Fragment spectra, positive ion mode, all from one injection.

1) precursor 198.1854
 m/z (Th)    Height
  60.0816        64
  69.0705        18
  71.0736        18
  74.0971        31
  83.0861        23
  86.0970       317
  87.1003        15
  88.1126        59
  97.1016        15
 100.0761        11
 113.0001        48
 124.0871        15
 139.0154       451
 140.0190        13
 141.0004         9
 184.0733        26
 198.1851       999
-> Best ion formula, uncertain: C12H24NO+. A better scan would help confirm this. It comes off at 36 s.

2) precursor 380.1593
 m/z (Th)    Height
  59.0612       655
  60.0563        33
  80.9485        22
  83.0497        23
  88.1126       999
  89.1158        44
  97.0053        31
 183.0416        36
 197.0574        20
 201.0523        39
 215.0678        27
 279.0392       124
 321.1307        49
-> By mass alone: 88.1126 C5H14N+, 59.0612 C2H7N2+. It comes off at 40 s.

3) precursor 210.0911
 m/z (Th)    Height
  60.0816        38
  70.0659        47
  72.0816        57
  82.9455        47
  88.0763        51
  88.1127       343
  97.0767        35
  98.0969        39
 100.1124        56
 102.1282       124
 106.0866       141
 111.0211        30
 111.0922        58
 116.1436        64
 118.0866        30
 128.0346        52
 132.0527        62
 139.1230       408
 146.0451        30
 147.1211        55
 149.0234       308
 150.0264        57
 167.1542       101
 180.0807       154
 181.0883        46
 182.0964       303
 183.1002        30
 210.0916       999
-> Best ion formula, uncertain: C14H12NO+. It comes off at 40 s.

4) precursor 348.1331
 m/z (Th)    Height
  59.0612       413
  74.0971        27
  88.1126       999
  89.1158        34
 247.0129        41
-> By mass alone: 88.1126 C5H14N+, 59.0612 C2H7N2+. It comes off at 41 s.

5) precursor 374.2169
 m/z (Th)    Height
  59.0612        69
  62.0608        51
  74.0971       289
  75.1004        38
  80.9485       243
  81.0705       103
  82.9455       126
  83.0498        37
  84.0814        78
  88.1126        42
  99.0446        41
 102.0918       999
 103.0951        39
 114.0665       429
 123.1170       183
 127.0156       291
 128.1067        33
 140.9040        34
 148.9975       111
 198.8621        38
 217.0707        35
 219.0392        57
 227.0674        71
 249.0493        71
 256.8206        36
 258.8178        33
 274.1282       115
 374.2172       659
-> C18H32NO7+; most likely C18H31NO7 as [M+H]+. No structure assigned. Estimated probability 0.74. It comes off at 41 s.
Fragment ions: 62.0608 C2H8NO+; 74.0971 C4H12N+; 81.0705 C6H9+; 84.0814 C5H10N+; 88.1126 C5H14N+; 99.0446 C5H7O2+; 102.0918 C5H12NO+; 123.1170 C9H15+; 274.1282 C12H20NO6+ loss of C6H12O; 374.2172 C18H32NO7+ (precursor)

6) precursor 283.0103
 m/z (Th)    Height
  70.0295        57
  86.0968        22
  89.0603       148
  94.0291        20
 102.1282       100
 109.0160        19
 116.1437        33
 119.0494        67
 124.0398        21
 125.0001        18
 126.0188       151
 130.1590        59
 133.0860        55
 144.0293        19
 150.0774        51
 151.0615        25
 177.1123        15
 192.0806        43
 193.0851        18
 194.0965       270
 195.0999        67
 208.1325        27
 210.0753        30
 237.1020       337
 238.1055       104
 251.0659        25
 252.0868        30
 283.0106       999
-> By mass alone: 126.0188 C5H4NO3+, 70.0295 C3H4NO+. It comes off at 42 s.

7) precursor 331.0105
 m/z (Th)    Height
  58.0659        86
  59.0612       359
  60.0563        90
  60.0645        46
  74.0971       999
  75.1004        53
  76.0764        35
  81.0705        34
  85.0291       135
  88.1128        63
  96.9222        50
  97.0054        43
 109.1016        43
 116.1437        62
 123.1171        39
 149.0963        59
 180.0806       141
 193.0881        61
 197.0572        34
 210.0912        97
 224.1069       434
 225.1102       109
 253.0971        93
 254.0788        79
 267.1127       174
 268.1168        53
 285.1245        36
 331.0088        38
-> By mass alone: 116.1437 C7H18N+, 88.1128 C5H14N+, 85.0291 C4H5O2+, 74.0971 C4H12N+, 59.0612 C2H7N2+, 58.0659 C3H8N+. It comes off at 45 s.

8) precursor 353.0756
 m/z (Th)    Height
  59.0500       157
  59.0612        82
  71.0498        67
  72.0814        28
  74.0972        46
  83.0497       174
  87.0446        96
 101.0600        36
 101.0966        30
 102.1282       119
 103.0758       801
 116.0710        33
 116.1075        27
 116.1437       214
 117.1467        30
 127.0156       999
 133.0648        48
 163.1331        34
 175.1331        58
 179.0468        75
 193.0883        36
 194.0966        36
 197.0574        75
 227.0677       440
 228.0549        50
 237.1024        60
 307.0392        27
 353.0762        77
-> C9H23O10P2+; most likely C9H22O10P2 as [M+H]+. No structure assigned. Estimated probability 0.89. It comes off at 46 s.
Fragment ions: 59.0500 C3H7O+; 71.0498 C4H7O+; 83.0497 C5H7O+; 87.0446 C4H7O2+; 103.0758 C5H11O2+; 127.0156 C2H8O4P+; 133.0648 C9H9O+; 175.1331 C9H19O3+ loss of H4O7P2; 179.0468 C6H12O4P+ loss of C3H11O6P; 197.0574 C6H14O5P+ loss of C3H9O5P; 227.0677 C7H16O6P+ loss of C2H7O4P; 353.0762 C9H23O10P2+ (precursor)
Structure candidates for C9H22O10P2 [M+H]+, most likely first: COP(=O)(OC)OCC(CO)(CO)COP(=O)(OC)OC (in silico), p=0.21; not listed, p=0.79

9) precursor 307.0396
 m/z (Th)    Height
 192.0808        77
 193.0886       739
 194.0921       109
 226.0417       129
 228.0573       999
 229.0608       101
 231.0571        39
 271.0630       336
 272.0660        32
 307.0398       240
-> C15H13Cl2N2O+; most likely C15H12Cl2N2O as [M+H]+. No structure assigned. Estimated probability 0.87. It comes off at 48 s.
Fragment ions: 192.0808 C14H10N+ loss of CH3Cl2NO; 193.0886 C14H11N+•; 226.0417 C14H9ClN+ loss of CH4ClNO; 228.0573 C14H11ClN+ loss of CH2ClNO; 271.0630 C15H12ClN2O+ loss of HCl; 307.0398 C15H13Cl2N2O+ (precursor)

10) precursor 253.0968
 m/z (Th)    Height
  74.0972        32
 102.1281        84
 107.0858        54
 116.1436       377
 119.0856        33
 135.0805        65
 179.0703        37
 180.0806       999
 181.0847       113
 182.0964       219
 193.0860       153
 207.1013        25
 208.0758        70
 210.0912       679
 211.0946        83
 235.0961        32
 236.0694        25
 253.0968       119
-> Tentatively Oxcarbazepine, NC(=O)N1c2ccccc2CC(=O)c2ccccc21 (C15H12N2O2, [M+H]+). Estimated probability 0.58. It comes off at 50 s.
Fragment ions: 180.0806 C13H10N+ loss of C2H3NO2; 182.0964 C13H12N+ loss of C2HNO2; 208.0758 C14H10NO+ loss of CH3NO; 210.0912 C14H12NO+ loss of HNCO; 253.0968 C15H13N2O2+ (precursor)
Structure candidates for C15H12N2O2 [M+H]+, most likely first: Oxcarbazepine, NC(=O)N1c2ccccc2CC(=O)c2ccccc21, p=0.58; Carbamazepine-10,11-epoxide, NC(=O)N1c2ccccc2C2OC2c2ccccc21, p=0.19; not listed, p=0.23

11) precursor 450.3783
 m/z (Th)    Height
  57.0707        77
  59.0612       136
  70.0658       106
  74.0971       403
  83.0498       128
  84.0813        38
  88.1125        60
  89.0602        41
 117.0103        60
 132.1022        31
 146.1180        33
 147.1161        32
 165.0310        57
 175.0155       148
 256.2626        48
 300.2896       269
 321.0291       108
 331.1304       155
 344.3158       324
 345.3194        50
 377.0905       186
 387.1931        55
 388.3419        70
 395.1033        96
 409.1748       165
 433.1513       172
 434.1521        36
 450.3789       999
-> [M+H]+ of C24H51NO6; a weak lead is CCCCCCCCCCCCN(CCOCCOCCO)CCOCCOCCO or something close to it. Estimated probability 0.50. It comes off at 55 s.
Fragment ions: 57.0707 C4H9+; 70.0658 C4H8N+; 74.0971 C4H12N+; 83.0498 C5H7O+; 84.0813 C5H10N+; 88.1125 C5H14N+; 132.1022 C6H14NO2+; 146.1180 C7H16NO2+; 256.2626 C16H34NO+ loss of C8H18O5; 300.2896 C18H38NO2+ loss of C6H14O4; 344.3158 C20H42NO3+ loss of C4H10O3; 388.3419 C22H46NO4+ loss of C2H6O2; 450.3789 C24H52NO6+ (precursor)
Structure candidates for C24H51NO6 [M+H]+, most likely first: CCCCCCCCCCCCN(CCOCCOCCO)CCOCCOCCO, p=0.28; CCCCCCCCCCCCN(CCOCCO)CCOCCOCCOCCO (in silico), p=0.06; not listed, p=0.66

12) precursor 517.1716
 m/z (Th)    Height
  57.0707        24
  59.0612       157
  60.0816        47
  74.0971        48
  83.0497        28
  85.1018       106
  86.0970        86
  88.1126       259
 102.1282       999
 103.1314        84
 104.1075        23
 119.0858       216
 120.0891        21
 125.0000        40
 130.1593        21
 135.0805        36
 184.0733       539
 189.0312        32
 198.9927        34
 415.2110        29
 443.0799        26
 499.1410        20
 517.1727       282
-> By mass alone: 119.0858 C9H11+, 102.1282 C6H16N+, 88.1126 C5H14N+, 86.0970 C5H12N+, 85.1018 C6H13+, 59.0612 C2H7N2+. It comes off at 59 s.

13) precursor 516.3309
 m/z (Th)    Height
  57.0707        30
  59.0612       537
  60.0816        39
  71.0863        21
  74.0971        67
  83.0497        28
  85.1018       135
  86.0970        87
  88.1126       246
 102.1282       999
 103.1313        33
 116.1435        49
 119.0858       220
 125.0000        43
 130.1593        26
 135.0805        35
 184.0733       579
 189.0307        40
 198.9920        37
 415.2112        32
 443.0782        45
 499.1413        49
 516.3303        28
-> By mass alone: 119.0858 C9H11+, 102.1282 C6H16N+, 88.1126 C5H14N+, 86.0970 C5H12N+, 85.1018 C6H13+, 74.0971 C4H12N+, 59.0612 C2H7N2+. It comes off at 60 s.

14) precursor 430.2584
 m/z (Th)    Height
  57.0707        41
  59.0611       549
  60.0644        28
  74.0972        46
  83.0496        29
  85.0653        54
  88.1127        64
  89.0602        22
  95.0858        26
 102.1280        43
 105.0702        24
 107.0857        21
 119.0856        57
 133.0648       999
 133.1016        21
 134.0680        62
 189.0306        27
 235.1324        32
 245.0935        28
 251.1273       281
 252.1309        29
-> By mass alone: 119.0856 C9H11+, 88.1127 C5H14N+, 59.0611 C2H7N2+. It comes off at 66 s.

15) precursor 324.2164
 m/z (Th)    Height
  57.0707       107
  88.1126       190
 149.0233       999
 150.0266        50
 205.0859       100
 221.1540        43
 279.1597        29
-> [M+NH4]+ of C18H26O4; a weak lead is 2-O-(3-methylbutyl) 1-O-pentyl benzene-1,2-dicarboxylate, CCCCCOC(=O)c1ccccc1C(=O)OCCC(C)C or something close to it. Estimated probability 0.50. It comes off at 69 s.
Fragment ions: 57.0707 C4H9+; 149.0233 C8H5O3+ loss of C10H25NO; 221.1540 C14H21O2+ loss of C4H9NO2

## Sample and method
Organism: Homo sapiens
Material: plasma
Extract: chloroform/methanol (2:1)
Data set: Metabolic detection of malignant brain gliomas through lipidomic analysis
